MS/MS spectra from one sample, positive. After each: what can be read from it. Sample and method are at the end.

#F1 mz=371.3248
strong (>30%): 268.2622 [C17H34NO+]
medium (5-30%): 269.2684 371.3245 [precursor]
Result: Tentative composition C21H43N2O3+. A better scan would help confirm this. Estimated probability 0.87. RT 316 s.

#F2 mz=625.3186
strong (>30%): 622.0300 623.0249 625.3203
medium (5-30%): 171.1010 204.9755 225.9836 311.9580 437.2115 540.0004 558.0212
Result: Tentative composition C30H50NaO12+. A better scan would help confirm this. Much of the strong signal is not assigned to this ion. RT 318 s.

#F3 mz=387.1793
strong (>30%): 119.0495 [C8H7O+] 267.1234 [C14H19O5+]
medium (5-30%): 91.0569 121.0690 131.0703 [C6H11O3+] 151.0728 163.1044 249.1135 [C14H17O4+] 268.1266
weak (<5%): 95.0458
Result: Tentative composition C22H27O6+. A better scan would help confirm this. Estimated probability 0.76. RT 318 s.
Chance of each structure for C22H26O6 [M+H]+: Cc1ccc(C2OCC(C(O)C(O)C3COC(c4ccc(C)cc4)O3)O2)cc1, p=0.28 | something else, p=0.72

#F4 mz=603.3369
strong (>30%): 227.1291 [C12H19O4+] 397.2235 [C21H33O7+] 415.2336 [C21H35O8+] 416.2355 567.3130 [C30H47O10+] 585.3306 [C30H49O11+]
medium (5-30%): 228.1291 245.1427 549.3199 586.3268
Result: Tentative composition C30H51O12+. RT 319 s.

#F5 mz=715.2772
strong (>30%): 177.0544 [C10H9O3+ feruloyl acylium]
medium (5-30%): 137.0602 [C8H9O2+ from *Cc1ccc(O)c(OC)c1] 178.0595 327.1616
weak (<5%): 145.0263 189.0943 203.1052 295.1323
Result: [M+H]+ of C40H42O12, probably COc1cc(C=CC(=O)OCC(Cc2ccc(O)c(OC)c2)C(COC(=O)C=Cc2ccc(O)c(OC)c2)Cc2ccc(O)c(OC)c2)ccc1O. Likely class: Dibenzylbutane lignans. Estimated probability 0.71. RT 319 s.
Chance of each structure for C40H42O12 [M+H]+: COc1cc(C=CC(=O)OCC(Cc2ccc(O)c(OC)c2)C(COC(=O)C=Cc2ccc(O)c(OC)c2)Cc2ccc(O)c(OC)c2)ccc1O, p=0.71 | COc1ccc(C=CC(=O)OCC(Cc2ccc(O)c(OC)c2)C(COC(=O)C=Cc2ccc(O)c(OC)c2)Cc2ccc(O)c(OC)c2)cc1O, p=0.04 | something else, p=0.25

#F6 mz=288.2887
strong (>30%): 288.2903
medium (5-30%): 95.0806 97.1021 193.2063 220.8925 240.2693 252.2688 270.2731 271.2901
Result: Likely formula C17H37NO2 ([M+H]+, ion C17H38NO2+). RT 320 s.

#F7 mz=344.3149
strong (>30%): 308.2946 [C20H38NO+] 344.3187 [precursor]
medium (5-30%): 225.2276 242.2540 278.2889 288.2712 306.2740 309.2954 326.3055 [C20H40NO2+] 327.3100
Result: Likely formula C20H41NO3 ([M+H]+, ion C20H42NO3+). A better scan would help confirm this. Estimated probability 0.75. RT 323 s.

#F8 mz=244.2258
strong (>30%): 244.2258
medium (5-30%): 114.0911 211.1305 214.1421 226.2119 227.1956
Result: Likely formula C14H29NO2 ([M+H]+, ion C14H30NO2+). RT 323 s.

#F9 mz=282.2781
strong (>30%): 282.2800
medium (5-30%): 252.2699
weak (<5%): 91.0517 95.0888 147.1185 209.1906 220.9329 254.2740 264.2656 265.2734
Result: Ion formula C18H36NO+; adduct and structure open. RT 327 s.

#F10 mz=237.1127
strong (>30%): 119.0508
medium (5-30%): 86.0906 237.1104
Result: Tentative composition C13H17O4+. A better scan would help confirm this. Much of the strong signal is not assigned to this ion. RT 329 s.

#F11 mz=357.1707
strong (>30%): 119.0480 [C8H7O+] 237.1120 [C13H17O4+]
medium (5-30%): 101.0587 [C5H9O2+] 165.0899 [C10H13O2+] 219.1008 [C13H15O3+] 238.1184 [C13H18O4+•] 286.2301 288.9312 310.1267 331.2932
Result: Tentative composition C21H25O5+. A better scan would help confirm this. Estimated probability 0.78. RT 330 s.

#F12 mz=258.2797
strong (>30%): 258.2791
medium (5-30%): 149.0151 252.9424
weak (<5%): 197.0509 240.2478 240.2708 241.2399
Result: Tentative composition C16H36NO+. A better scan would help confirm this. RT 334 s.

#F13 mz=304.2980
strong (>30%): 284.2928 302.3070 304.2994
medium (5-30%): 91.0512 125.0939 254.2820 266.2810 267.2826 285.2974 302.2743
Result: Ion formula C21H38N+; adduct and structure open. A better scan would help confirm this. RT 338 s.

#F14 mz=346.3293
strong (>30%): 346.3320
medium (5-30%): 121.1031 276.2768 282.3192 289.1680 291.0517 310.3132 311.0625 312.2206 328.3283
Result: Tentative composition C20H44NO3+. A better scan would help confirm this. RT 347 s.

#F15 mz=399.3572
strong (>30%): 296.2950 [C19H38NO+]
medium (5-30%): 297.2961 399.3590 [precursor]
weak (<5%): 187.1011 211.0612 354.9466 355.9591 357.1422
Result: Likely pendecamaine, CCCCCCCCCCCCCCCC(=O)NCCC[N+](C)(C)CC(=O)[O-] or a close isomer (C23H46N2O3, [M+H]+). A better scan would help confirm this. Estimated probability 0.76. RT 350 s.
Chance of each structure for C23H46N2O3 [M+H]+: pendecamaine, CCCCCCCCCCCCCCCC(=O)NCCC[N+](C)(C)CC(=O)[O-], p=0.76 | something else, p=0.24

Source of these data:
Sample origin: Homo sapiens
Mass spectrometer: maXis
Preparation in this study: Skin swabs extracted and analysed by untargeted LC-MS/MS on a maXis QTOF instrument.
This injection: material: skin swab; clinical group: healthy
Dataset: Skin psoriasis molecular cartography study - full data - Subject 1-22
